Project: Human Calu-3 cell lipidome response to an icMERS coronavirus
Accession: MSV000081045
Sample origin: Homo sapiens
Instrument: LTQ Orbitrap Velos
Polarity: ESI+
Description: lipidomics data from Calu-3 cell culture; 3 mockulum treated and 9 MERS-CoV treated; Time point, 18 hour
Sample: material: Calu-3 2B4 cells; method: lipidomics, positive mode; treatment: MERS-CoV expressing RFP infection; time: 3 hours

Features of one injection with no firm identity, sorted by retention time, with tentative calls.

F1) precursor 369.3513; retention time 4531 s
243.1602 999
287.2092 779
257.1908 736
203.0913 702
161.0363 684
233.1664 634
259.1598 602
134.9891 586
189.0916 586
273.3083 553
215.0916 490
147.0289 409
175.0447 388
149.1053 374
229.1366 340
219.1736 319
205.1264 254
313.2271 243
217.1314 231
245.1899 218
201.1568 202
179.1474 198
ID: The ion is C27H45+. A better scan would help confirm this. Much of the strong signal is not assigned to this ion.

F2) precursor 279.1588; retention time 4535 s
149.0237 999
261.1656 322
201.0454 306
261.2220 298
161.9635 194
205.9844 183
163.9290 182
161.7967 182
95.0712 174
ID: Likely formula C16H22O4 ([M+H]+, ion C16H23O4+).

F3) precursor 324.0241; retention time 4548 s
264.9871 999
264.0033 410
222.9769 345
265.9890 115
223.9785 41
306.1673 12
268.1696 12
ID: Losses from the precursor: C2H4O2 to 264.0033. Tentative formulas, best first: C8H16KNO8P+ 0.57. If right, neutral C8H16NO8P, [M+K]+. Under C8H16KNO8P+: assigned ions: 264.9871 C6H11KO7P+, 264.0033 C6H12KNO6P+, 222.9769 C4H9KO6P+. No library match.

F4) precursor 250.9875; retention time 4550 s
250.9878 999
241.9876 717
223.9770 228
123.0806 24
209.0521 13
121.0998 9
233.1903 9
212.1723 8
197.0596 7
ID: Likely inorganic or metal-containing ion. Estimated probability 0.80.

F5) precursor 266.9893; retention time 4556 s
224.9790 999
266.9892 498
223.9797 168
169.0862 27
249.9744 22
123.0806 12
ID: Likely inorganic or metal-containing ion. Estimated probability 0.80.

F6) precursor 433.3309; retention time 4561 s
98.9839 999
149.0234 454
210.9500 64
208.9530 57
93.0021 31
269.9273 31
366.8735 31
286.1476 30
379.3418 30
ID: Tentative composition C27H45O4+. Much of the strong signal is not assigned to this ion.

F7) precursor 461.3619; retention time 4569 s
149.0235 999 C8H5O3+
406.8194 67
408.3668 58
124.8811 53
116.9070 52
380.3313 50
191.7776 49
180.9346 46
ID: Tentative composition C29H49O4+. Likely class: Benzene and substituted derivatives. Estimated probability 0.67.
Candidates for C29H48O4 [M+H]+, with the chance of each: 1-O-decyl 2-O-undecyl benzene-1,2-dicarboxylate, CCCCCCCCCCCOC(=O)c1ccccc1C(=O)OCCCCCCCCCC (17%) | 1-O-decyl 2-O-(9-methyldecyl) benzene-1,2-dicarboxylate, CCCCCCCCCCOC(=O)c1ccccc1C(=O)OCCCCCCCCC(C)C (6%) | 1-O-hexadecyl 2-O-(3-methylbutyl) benzene-1,2-dicarboxylate, CCCCCCCCCCCCCCCCOC(=O)c1ccccc1C(=O)OCCC(C)C (4%) | 2-O-(8-methylnonyl) 1-O-undecyl benzene-1,2-dicarboxylate, CCCCCCCCCCCOC(=O)c1ccccc1C(=O)OCCCCCCCC(C)C (4%) | 2-O-hexan-3-yl 1-O-pentadecyl benzene-1,2-dicarboxylate, CCCCCCCCCCCCCCCOC(=O)c1ccccc1C(=O)OC(CC)CCC (4%) | something else (65%)

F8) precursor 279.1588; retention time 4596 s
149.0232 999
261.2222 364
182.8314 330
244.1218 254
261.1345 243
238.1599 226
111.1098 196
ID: Likely formula C16H22O4 ([M+H]+, ion C16H23O4+).

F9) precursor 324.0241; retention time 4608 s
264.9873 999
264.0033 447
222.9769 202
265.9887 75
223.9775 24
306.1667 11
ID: Losses from the precursor: C2H4O2 to 264.0033. Tentative formulas, best first: C11H12NNaO7P+ 0.22; C6H16NO10P2+ 0.08. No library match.

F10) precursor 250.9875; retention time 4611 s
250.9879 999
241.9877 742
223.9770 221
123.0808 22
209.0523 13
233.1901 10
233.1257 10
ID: Likely inorganic or metal-containing ion. Estimated probability 0.80.

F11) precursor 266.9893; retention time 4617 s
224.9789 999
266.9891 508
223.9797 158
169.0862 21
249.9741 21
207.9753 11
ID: Likely inorganic or metal-containing ion. Estimated probability 0.80.

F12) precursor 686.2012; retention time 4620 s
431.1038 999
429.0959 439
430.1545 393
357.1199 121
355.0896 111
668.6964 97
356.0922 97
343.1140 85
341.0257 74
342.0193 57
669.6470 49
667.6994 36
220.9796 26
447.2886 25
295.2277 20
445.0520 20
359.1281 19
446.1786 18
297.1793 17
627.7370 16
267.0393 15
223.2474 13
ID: Likely siloxane background ion. A better scan would help confirm this. Estimated probability 0.93.

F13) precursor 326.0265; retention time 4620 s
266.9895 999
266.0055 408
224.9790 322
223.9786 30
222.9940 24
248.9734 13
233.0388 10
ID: Losses from the precursor: C2H4O2 to 266.0055. Tentative formulas, best first: C12H12N3O4S2+ 0.69. If right, neutral C12H11N3O4S2, [M+H]+. Under C12H12N3O4S2+: fragments: 266.9895 C10H7N2O3S2+, 266.0055 C10H8N3O2S2+, 224.9790 C8H5N2O2S2+. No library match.

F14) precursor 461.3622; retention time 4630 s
149.0233 999 C8H5O3+
222.9780 77
95.0861 70 C7H11+
351.8410 64
423.8540 61
458.8378 57
443.1642 55
ID: Tentative composition C29H49O4+. Likely class: Benzene and substituted derivatives. Estimated probability 0.81.
Candidates for C29H48O4 [M+H]+, with the chance of each: 1-O-decyl 2-O-undecyl benzene-1,2-dicarboxylate, CCCCCCCCCCCOC(=O)c1ccccc1C(=O)OCCCCCCCCCC (17%) | 1-O-decyl 2-O-(9-methyldecyl) benzene-1,2-dicarboxylate, CCCCCCCCCCOC(=O)c1ccccc1C(=O)OCCCCCCCCC(C)C (7%) | 1-O-hexadecyl 2-O-(3-methylbutyl) benzene-1,2-dicarboxylate, CCCCCCCCCCCCCCCCOC(=O)c1ccccc1C(=O)OCCC(C)C (6%) | CCCCCCCCCCCCCCOC(=O)c1ccccc1C(=O)OC(C)CCC(C)C (5%) | 2-O-(8-methylnonyl) 1-O-undecyl benzene-1,2-dicarboxylate, CCCCCCCCCCCOC(=O)c1ccccc1C(=O)OCCCCCCCC(C)C (5%) | something else (60%)

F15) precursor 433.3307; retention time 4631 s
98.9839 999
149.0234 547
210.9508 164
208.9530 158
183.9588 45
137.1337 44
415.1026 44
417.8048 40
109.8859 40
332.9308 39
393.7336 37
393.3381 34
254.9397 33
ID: Tentative composition C27H45O4+. Much of the strong signal is not assigned to this ion.

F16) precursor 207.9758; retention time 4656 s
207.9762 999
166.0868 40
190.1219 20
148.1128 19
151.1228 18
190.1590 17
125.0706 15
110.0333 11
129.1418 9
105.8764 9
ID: No confident formula. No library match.

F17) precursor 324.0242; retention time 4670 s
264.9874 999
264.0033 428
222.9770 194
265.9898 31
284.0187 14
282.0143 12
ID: Losses from the precursor: C2H4O2 to 264.0033. Tentative formulas, best first: C8H16KNO8P+ 0.43. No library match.

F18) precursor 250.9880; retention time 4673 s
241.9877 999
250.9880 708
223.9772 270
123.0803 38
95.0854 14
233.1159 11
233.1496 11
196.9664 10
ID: Likely inorganic or metal-containing ion. Estimated probability 0.80.

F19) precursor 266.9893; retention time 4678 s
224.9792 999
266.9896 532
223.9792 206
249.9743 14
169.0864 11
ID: Likely inorganic or metal-containing ion. Estimated probability 0.80.

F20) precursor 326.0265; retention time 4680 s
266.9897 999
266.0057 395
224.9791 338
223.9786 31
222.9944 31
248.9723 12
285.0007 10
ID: Losses from the precursor: C2H4O2 to 266.0057. Tentative formulas, best first: C12H12N3O4S2+ 0.79. If right, neutral C12H11N3O4S2, [M+H]+. Under C12H12N3O4S2+: fragments: 266.9897 C10H7N2O3S2+, 266.0057 C10H8N3O2S2+, 224.9791 C8H5N2O2S2+. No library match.

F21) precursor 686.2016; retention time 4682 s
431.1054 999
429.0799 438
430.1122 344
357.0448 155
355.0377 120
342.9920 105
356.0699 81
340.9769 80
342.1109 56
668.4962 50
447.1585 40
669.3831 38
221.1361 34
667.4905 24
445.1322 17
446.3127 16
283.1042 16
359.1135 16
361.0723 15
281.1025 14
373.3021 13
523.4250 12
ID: Likely siloxane background ion. A better scan would help confirm this. Estimated probability 0.93.

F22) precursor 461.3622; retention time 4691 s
149.0235 999 C8H5O3+
222.9752 125
312.2081 64
95.0854 64 C7H11+
114.9963 61
264.1901 55
184.0257 54
411.0450 53
340.7946 53
232.2505 51
372.1622 50
219.0299 47
219.0231 46
ID: Tentative composition C29H49O4+. Estimated probability 0.74.
Candidates for C29H48O4 [M+H]+, with the chance of each: 1-O-decyl 2-O-undecyl benzene-1,2-dicarboxylate, CCCCCCCCCCCOC(=O)c1ccccc1C(=O)OCCCCCCCCCC (13%) | 1-O-decyl 2-O-(9-methyldecyl) benzene-1,2-dicarboxylate, CCCCCCCCCCOC(=O)c1ccccc1C(=O)OCCCCCCCCC(C)C (6%) | 2-O-(8-methylnonyl) 1-O-undecyl benzene-1,2-dicarboxylate, CCCCCCCCCCCOC(=O)c1ccccc1C(=O)OCCCCCCCC(C)C (4%) | 1-O-hexadecyl 2-O-(3-methylbutyl) benzene-1,2-dicarboxylate, CCCCCCCCCCCCCCCCOC(=O)c1ccccc1C(=O)OCCC(C)C (4%) | CCCCCCCCCCCCCCOC(=O)c1ccccc1C(=O)OC(C)CCC(C)C (3%) | something else (70%)
